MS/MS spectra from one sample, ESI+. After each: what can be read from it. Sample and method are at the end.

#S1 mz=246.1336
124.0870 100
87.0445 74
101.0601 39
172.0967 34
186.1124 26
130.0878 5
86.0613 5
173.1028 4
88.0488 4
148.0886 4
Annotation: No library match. Formula: undetermined. Losses from the precursor: C2H4O2 to 186.1124. Fragments with one fitting formula: 172.0967 C8H14NO3+, 124.0870 C6H10N3+, 101.0601 C5H9O2+, 87.0445 C4H7O2+. Observed at 298 s.

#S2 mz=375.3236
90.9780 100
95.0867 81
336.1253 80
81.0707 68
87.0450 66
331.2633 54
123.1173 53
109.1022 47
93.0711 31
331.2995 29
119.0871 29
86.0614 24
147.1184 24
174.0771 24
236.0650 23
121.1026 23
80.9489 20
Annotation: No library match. Formula: undetermined. Fragments with one fitting formula: 174.0771 C8H8N5+, 123.1173 C9H15+. Observed at 299 s.

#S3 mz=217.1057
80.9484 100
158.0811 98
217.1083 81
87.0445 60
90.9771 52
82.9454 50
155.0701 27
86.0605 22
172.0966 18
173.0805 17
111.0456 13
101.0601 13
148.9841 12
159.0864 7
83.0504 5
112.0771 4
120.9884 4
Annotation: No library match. Formula: undetermined. Fragments with one fitting formula: 172.0966 C8H14NO3+, 158.0811 C7H12NO3+, 155.0701 C8H11O3+, 101.0601 C5H9O2+, 87.0445 C4H7O2+, 86.0605 C4H8NO+. Observed at 299 s.

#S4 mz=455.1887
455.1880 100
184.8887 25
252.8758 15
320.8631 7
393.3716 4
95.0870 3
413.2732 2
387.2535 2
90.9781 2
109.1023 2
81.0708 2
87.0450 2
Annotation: Best ion formula, uncertain: C20H32NaO10+. Another ion of the same compound would help confirm this. Observed at 299 s.

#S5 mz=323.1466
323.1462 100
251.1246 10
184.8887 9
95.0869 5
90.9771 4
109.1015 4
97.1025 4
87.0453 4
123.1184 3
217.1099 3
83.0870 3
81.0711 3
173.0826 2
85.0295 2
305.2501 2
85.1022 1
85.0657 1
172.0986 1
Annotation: Best ion formula, uncertain: C15H24NaO6+. Another ion of the same compound would help confirm this. Observed at 300 s.

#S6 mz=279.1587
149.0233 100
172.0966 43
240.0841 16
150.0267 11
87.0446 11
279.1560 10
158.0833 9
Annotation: C16H23O4+; most likely C16H22O4 as [M+H]+. No structure assigned. Class: Benzene and substituted derivatives. Observed at 301 s.
Annotated peaks: 87.0446 C4H7O2+; 149.0233 C8H5O3+; 279.1560 precursor
Chance of each structure for C16H22O4 [M+H]+: Dibutyl phthalate, CCCCOC(=O)c1ccccc1C(=O)OCCCC 26%; Diisobutyl phthalate, CC(C)COC(=O)c1ccccc1C(=O)OCC(C)C 3%; other 71%

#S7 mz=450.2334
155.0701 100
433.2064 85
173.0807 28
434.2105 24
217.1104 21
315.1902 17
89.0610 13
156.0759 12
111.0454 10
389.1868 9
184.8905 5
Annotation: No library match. Formula: undetermined. Losses from the precursor: NH3 to 433.2064. Fragments with one fitting formula: 155.0701 C8H11O3+. Observed at 302 s.

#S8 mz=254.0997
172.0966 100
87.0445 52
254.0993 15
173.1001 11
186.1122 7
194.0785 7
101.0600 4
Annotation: Tentatively 2-[acetyl(2-acetyloxyethyl)amino]ethyl acetate, CC(=O)OCCN(CCOC(C)=O)C(C)=O (C10H17NO5, [M+Na]+). Class: Carboxylic acids and derivatives. Observed at 303 s.
Annotated peaks: 87.0445 C4H7O2+; 101.0600 C5H9O2+; 172.0966 C8H14NO3+ loss of C2H3NaO2; 186.1122 C9H16NO3+ loss of CHNaO2; 194.0785 C8H13NNaO3+ loss of C2H4O2; 254.0993 precursor
Chance of each structure for C10H17NO5 [M+Na]+: 2-[acetyl(2-acetyloxyethyl)amino]ethyl acetate, CC(=O)OCCN(CCOC(C)=O)C(C)=O 65%; other 35%

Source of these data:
Mass spectrometer: Q-Exactive
Preparation in this study: Methanol extracts of Rothia isolates analysed by non-targeted LC-MS/MS on a Q-Exactive.
Extract: methanol
Run type: medium control
Project: Rothia Isolates
Keywords: Metabolic profile, Rothia, Valinomycin, non-targeted LC-MS/MS
MassIVE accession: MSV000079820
